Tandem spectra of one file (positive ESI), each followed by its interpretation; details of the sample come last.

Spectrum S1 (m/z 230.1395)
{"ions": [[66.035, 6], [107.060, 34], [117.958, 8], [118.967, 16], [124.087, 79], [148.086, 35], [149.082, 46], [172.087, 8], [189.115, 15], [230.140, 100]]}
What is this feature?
Best ion formula, uncertain: C12H16N5+. This scan alone may not settle the call. It comes off at 736 s.
Assigned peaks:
  m/z 230.140 C12H16N5+ (precursor)
  m/z 172.087 C10H10N3+
  m/z 149.082 C7H9N4+
  m/z 148.086 C8H10N3+
  m/z 124.087 C6H10N3+
  m/z 107.060 C6H7N2+
  m/z 66.035 C4H4N+

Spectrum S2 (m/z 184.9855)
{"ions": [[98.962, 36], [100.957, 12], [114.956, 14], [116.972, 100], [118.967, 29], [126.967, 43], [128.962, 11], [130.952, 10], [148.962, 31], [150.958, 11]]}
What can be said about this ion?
Reads as inorganic or metal-containing ion. It comes off at 737 s.

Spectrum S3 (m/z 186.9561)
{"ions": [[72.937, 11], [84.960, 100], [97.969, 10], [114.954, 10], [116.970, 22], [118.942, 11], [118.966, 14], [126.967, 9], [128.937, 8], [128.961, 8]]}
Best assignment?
Reads as inorganic or metal-containing ion. It comes off at 747 s.

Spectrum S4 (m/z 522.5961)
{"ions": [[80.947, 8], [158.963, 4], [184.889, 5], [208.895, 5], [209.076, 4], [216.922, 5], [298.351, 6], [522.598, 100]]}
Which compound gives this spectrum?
Reads as inorganic or metal-containing ion. It comes off at 729 s.

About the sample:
Mass spectrometer: maXis
Sample metadata: method: C18 positive ESI maXis; run type: blank
Study: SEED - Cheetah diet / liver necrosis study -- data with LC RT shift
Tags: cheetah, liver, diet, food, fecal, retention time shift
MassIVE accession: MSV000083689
